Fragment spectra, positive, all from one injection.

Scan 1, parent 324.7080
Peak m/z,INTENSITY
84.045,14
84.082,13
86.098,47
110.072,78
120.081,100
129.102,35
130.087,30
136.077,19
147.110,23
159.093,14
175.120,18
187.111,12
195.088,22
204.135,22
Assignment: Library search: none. No formula scored well. Fragments with one fitting formula: 84.045 C4H6NO+. It comes off at 207 s.

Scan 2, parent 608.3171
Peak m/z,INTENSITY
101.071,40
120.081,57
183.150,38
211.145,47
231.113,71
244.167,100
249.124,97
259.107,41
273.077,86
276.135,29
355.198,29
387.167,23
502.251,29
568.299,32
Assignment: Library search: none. No formula scored well. Fragments with one fitting formula: 101.071 C4H9N2O+. It comes off at 209 s.

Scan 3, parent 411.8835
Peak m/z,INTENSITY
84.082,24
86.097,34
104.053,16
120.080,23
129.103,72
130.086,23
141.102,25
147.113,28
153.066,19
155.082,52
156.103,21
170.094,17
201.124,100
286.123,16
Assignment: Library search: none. No formula scored well. Fragments with one fitting formula: 156.103 C8H14NO2+, 155.082 C7H11N2O2+, 86.097 C5H12N+, 84.082 C5H10N+. Often a marker: 86.097 (leucine or isoleucine immonium), 84.082 (lysine or pipecolate immonium); isomers are possible. It comes off at 210 s.

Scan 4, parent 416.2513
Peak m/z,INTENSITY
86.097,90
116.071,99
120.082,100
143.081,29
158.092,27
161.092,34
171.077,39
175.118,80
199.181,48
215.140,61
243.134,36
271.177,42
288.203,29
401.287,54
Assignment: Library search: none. No formula scored well. Fragments with one fitting formula: 171.077 C7H11N2O3+, 161.092 C6H13N2O3+, 158.092 C6H12N3O2+, 143.081 C6H11N2O2+, 116.071 C5H10NO2+, 86.097 C5H12N+. Often a marker: 86.097 (leucine or isoleucine immonium); isomers are possible. It comes off at 210 s.

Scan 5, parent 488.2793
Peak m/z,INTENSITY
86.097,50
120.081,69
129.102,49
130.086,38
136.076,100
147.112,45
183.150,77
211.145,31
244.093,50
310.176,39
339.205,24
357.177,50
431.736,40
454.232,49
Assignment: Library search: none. Tentative formulas, best first: C23H42N3O6S+ (score 0.10, explains 89%). Fragments with one fitting formula: 86.097 C5H12N+. Often a marker: 86.097 (leucine or isoleucine immonium); isomers are possible. It comes off at 211 s.

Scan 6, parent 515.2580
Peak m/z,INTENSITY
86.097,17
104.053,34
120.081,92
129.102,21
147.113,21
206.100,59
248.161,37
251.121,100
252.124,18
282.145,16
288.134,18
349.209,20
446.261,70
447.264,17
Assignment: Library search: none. Tentative formulas, best first: C28H39N2O5S+ (score 0.18, explains 100%). Fragments with one fitting formula: 86.097 C5H12N+. Often a marker: 86.097 (leucine or isoleucine immonium); isomers are possible. It comes off at 215 s.

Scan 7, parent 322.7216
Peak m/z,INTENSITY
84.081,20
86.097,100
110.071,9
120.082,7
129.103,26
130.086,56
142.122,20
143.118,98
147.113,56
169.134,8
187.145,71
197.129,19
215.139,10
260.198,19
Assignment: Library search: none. No formula scored well. Fragments with one fitting formula: 86.097 C5H12N+, 84.081 C5H10N+. Often a marker: 86.097 (leucine or isoleucine immonium), 84.081 (lysine or pipecolate immonium); isomers are possible. It comes off at 218 s.

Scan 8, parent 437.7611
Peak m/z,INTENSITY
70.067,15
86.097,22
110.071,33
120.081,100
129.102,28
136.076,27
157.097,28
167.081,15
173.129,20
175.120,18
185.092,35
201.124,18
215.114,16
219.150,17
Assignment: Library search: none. No formula scored well. Fragments with one fitting formula: 86.097 C5H12N+. Often a marker: 86.097 (leucine or isoleucine immonium); isomers are possible. It comes off at 219 s.

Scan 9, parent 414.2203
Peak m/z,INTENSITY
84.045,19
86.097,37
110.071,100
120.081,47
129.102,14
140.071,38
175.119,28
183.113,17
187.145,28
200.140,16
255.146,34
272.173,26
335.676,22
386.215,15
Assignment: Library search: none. No formula scored well. Fragments with one fitting formula: 86.097 C5H12N+, 84.045 C4H6NO+. Often a marker: 86.097 (leucine or isoleucine immonium), 84.045 (glutamate or glutamine fragment); isomers are possible. It comes off at 220 s.

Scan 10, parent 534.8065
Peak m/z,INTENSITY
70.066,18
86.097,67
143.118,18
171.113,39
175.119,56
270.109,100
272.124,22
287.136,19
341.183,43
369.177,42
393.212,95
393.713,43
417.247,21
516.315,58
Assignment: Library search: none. No formula scored well. Fragments with one fitting formula: 86.097 C5H12N+, 70.066 C4H8N+. Often a marker: 86.097 (leucine or isoleucine immonium), 70.066 (proline immonium); isomers are possible. It comes off at 221 s.

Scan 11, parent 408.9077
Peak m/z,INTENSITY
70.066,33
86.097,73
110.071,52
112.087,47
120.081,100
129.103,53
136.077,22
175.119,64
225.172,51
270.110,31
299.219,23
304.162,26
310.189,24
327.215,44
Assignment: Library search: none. No formula scored well. Fragments with one fitting formula: 110.071 C5H8N3+, 86.097 C5H12N+. Often a marker: 110.071 (histidine immonium), 86.097 (leucine or isoleucine immonium); isomers are possible. It comes off at 223 s.

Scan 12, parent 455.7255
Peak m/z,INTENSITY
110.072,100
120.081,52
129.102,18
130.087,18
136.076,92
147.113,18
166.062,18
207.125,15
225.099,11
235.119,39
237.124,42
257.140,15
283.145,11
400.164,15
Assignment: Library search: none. No formula scored well. Fragments with one fitting formula: 130.087 C6H12NO2+. It comes off at 225 s.

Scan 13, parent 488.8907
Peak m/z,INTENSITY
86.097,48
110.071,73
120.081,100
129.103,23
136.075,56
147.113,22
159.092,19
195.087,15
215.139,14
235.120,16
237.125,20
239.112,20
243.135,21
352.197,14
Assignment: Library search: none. No formula scored well. Fragments with one fitting formula: 159.092 C10H11N2+, 110.071 C5H8N3+, 86.097 C5H12N+. Often a marker: 159.092 (tryptophan immonium), 110.071 (histidine immonium), 86.097 (leucine or isoleucine immonium); isomers are possible. It comes off at 225 s.

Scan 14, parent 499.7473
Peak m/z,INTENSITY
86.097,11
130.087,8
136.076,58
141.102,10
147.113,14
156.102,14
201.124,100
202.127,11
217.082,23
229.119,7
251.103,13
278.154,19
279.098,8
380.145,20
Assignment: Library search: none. No formula scored well. Fragments with one fitting formula: 130.087 C6H12NO2+, 86.097 C5H12N+. It comes off at 226 s.

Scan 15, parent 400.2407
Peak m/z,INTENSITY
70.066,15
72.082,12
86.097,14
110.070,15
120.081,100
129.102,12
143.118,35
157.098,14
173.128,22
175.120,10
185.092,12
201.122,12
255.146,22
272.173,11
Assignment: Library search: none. No formula scored well. Fragments with one fitting formula: 143.118 C7H15N2O+, 86.097 C5H12N+, 72.082 C4H10N+, 70.066 C4H8N+. Often a marker: 70.066 (proline immonium); isomers are possible. It comes off at 227 s.

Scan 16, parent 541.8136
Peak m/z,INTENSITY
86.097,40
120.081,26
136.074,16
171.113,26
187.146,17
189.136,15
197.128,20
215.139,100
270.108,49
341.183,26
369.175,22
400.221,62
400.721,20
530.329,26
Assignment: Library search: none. No formula scored well. Fragments with one fitting formula: 86.097 C5H12N+. Often a marker: 86.097 (leucine or isoleucine immonium); isomers are possible. It comes off at 228 s.

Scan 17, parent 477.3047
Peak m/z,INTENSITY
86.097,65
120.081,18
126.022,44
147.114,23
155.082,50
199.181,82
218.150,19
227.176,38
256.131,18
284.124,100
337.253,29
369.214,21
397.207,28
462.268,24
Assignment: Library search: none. No formula scored well. Fragments with one fitting formula: 86.097 C5H12N+. Often a marker: 86.097 (leucine or isoleucine immonium); isomers are possible. It comes off at 231 s.

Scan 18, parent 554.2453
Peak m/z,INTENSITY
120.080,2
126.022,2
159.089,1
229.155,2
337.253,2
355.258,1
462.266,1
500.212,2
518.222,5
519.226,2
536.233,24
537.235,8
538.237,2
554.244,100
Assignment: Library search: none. No formula scored well. Precursor loses H2O to 536.233, 2 H2O to 518.222. It comes off at 239 s.

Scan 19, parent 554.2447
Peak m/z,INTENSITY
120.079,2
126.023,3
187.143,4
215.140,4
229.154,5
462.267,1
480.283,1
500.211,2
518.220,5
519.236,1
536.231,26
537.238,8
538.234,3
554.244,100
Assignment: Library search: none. No formula scored well. It comes off at 239 s.

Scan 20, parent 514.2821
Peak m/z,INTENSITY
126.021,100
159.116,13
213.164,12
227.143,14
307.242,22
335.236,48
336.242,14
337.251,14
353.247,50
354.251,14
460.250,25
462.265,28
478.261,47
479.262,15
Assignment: [M+H]+ of C26H43NO7S; best candidate, uncertain: 7-oxo-taurodeoxycholate, CC(CCC(=O)NCCS(=O)(=O)O)C1CCC2C3C(=O)CC4CC(O)CCC4(C)C3CC(O)C12C. Class: Steroids and steroid derivatives. It comes off at 246 s.
Fragment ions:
m/z 126.021 C2H8NO3S+
m/z 213.164 C16H21+
m/z 227.143 C16H19O+
m/z 307.242 C23H31+
m/z 335.236 C24H31O+
m/z 353.247 C24H33O2+
m/z 460.250 C26H38NO4S+ (loss of 3 H2O)
m/z 478.261 C26H40NO5S+ (loss of 2 H2O)
Chance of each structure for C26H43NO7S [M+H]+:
7-oxo-taurodeoxycholate, CC(CCC(=O)NCCS(=O)(=O)O)C1CCC2C3C(=O)CC4CC(O)CCC4(C)C3CC(O)C12C (0.67)
other (0.33)

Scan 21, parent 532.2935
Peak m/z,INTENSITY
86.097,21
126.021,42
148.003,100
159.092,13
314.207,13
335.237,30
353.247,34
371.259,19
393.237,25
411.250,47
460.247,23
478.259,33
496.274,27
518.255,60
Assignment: Likely formula C26H45NO8S ([M+H]+, ion C26H46NO8S+). Class: Steroids and steroid derivatives. It comes off at 248 s.
Fragment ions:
m/z 86.097 C5H12N+
m/z 335.237 C24H31O+
m/z 353.247 C24H33O2+
m/z 371.259 C24H35O3+
m/z 496.274 C26H42NO6S+ (loss of 2 H2O)
Chance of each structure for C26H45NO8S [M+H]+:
CC(CCC(=O)NCCS(=O)(=O)O)C1CCC2C3C(O)CC4C(O)C(O)CCC4(C)C3CC(O)C12C (0.15)
CCC12CCC(O)CC1C(O)C(O)C1C3CCC(C(C)CCC(=O)NCCS(=O)(=O)O)C3C(O)CC12 (0.06)
other (0.79)

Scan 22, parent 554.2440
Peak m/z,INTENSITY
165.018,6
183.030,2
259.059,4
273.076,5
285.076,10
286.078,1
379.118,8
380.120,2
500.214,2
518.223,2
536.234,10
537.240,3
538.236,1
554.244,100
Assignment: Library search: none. No formula scored well. Precursor loses H2O to 536.234, 2 H2O to 518.223, 3 H2O to 500.214. It comes off at 257 s.

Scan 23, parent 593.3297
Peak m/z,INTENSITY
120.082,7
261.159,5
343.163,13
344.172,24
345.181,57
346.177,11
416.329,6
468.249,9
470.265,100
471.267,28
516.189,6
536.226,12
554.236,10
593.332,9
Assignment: Ion formula C30H50NaO10+; adduct and structure open. Another ion of the same compound would help confirm this. It comes off at 284 s.

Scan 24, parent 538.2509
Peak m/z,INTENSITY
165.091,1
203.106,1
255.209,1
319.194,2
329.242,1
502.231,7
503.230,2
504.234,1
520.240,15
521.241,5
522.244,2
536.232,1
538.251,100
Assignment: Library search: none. No formula scored well. Precursor loses H2O to 520.240, 2 H2O to 502.231. It comes off at 292 s.

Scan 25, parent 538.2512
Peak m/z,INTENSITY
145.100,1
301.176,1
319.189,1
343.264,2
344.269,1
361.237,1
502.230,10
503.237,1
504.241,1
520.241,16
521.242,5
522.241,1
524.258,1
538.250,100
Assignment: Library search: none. No formula scored well. Precursor loses H2O to 520.241, 2 H2O to 502.230. It comes off at 294 s.

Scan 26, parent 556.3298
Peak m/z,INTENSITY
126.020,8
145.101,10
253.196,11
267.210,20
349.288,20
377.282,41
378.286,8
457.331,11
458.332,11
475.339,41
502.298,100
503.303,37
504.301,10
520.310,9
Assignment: Ion formula C29H50NO7S+; adduct and structure open. Class: Steroids and steroid derivatives. This scan alone may not settle the call. It comes off at 296 s.
Fragment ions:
m/z 145.101 C11H13+
m/z 253.196 C19H25+
m/z 267.210 C20H27+
m/z 349.288 C26H37+
m/z 457.331 C29H45O4+ (loss of H5NO3S)
m/z 458.332 C25H48NO4S+ (loss of C4H2O3)
m/z 502.298 C29H44NO4S+ (loss of 3 H2O)
m/z 520.310 C29H46NO5S+ (loss of 2 H2O)
Chance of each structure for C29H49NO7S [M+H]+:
CC(=CCCC(C)C1CCC2C3C(O)CC4CC(O)CCC4(C)C3CC(O)C12C)C(=O)NCCS(=O)(=O)O (in silico) (0.10)
other (0.90)

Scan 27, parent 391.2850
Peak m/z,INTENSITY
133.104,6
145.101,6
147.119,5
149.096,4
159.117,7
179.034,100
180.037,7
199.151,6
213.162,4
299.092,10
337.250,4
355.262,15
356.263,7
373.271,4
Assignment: Likely formula C24H38O4 ([M+H]+, ion C24H39O4+). Class: Steroids and steroid derivatives. This scan alone may not settle the call. It comes off at 298 s.
Fragment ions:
m/z 145.101 C11H13+
m/z 159.117 C12H15+
m/z 179.034 C9H7O4+
m/z 355.262 C24H35O2+ (loss of 2 H2O)
Chance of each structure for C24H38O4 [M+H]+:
CC(CCC(=O)O)C1CCC2C3CC(=O)C4CC(O)CCC4(C)C3CCC12C (0.08)
3beta,7beta-Dihydroxychol-5-en-24-oic Acid, CC(CCC(=O)O)C1CCC2C3C(O)C=C4CC(O)CCC4(C)C3CCC12C (0.05)
other (0.87)

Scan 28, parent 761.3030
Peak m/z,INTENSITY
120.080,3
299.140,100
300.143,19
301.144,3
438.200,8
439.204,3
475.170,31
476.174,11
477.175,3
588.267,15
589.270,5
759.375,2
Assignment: [M+H]+ of C39H44N4O12; a weak lead is Bilirubin glucuronide, C=CC1=C(C)C(=Cc2[nH]c(Cc3[nH]c(C=C4NC(=O)C(C)=C4C=C)c(C)c3CCC(=O)O)c(CCC(=O)OC3OC(C(=O)O)C(O)C(O)C3O)c2C)NC1=O or something close to it. Class: Tetrapyrroles and derivatives. It comes off at 330 s.
Fragment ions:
m/z 299.140 C17H19N2O3+
Chance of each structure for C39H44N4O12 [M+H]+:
Bilirubin glucuronide, C=CC1=C(C)C(=Cc2[nH]c(Cc3[nH]c(C=C4NC(=O)C(C)=C4C=C)c(C)c3CCC(=O)O)c(CCC(=O)OC3OC(C(=O)O)C(O)C(O)C3O)c2C)NC1=O (0.23)
mono(glucosyluronic acid)bilirubin, C=CC1=C(C)C(=Cc2[nH]c(Cc3[nH]c(C=C4NC(=O)C(C)=C4C=C)c(C)c3CCC(=O)OC3OC(C(=O)O)C(O)C(O)C3O)c(CCC(=O)O)c2C)NC1=O (0.21)
C=CC1=C(C)C(=Cc2[nH]c(Cc3[nH]c(C=C4NC(=O)C(C)=C4C=C)c(C)c3CCC(=O)O)c(CCC(=O)OC3C(O)C(O)OC(C(=O)O)C3O)c2C)NC1=O (0.03)
C=CC1=C(C)C(=Cc2[nH]c(Cc3[nH]c(C=C4NC(=O)C(C)=C4C=C)c(C)c3CCC(=O)O)c(CCC(=O)OC3C(O)OC(C(=O)O)C(O)C3O)c2C)NC1=O (0.03)
other (0.50)

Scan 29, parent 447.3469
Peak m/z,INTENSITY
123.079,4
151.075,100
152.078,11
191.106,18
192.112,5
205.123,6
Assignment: [M+H]+ of C28H46O4; a weak lead is 13'-Carboxy-gamma-tocopherol, Cc1c(O)cc2c(c1C)OC(C)(CCCC(C)CCCC(C)CCCC(C)C(=O)O)CC2 or something close to it. Class: Prenol lipids. It comes off at 426 s.
Fragment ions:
m/z 151.075 C9H11O2+
m/z 191.106 C12H15O2+
m/z 205.123 C13H17O2+
Chance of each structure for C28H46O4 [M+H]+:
13'-Carboxy-gamma-tocopherol, Cc1c(O)cc2c(c1C)OC(C)(CCCC(C)CCCC(C)CCCC(C)C(=O)O)CC2 (0.44)
CC1=C(C)C(=O)C(CCC(C)CCCC(C)CCCC(C)CCCC(C)C(=O)O)=CC1=O (0.11)
COc1cc(C)c2c(c1)CCC(C)(CCCC(C)CCCC(C)CCCC(C)C(=O)O)O2 (0.03)
other (0.42)

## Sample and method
Source: Mus musculus
MS platform: impact
Study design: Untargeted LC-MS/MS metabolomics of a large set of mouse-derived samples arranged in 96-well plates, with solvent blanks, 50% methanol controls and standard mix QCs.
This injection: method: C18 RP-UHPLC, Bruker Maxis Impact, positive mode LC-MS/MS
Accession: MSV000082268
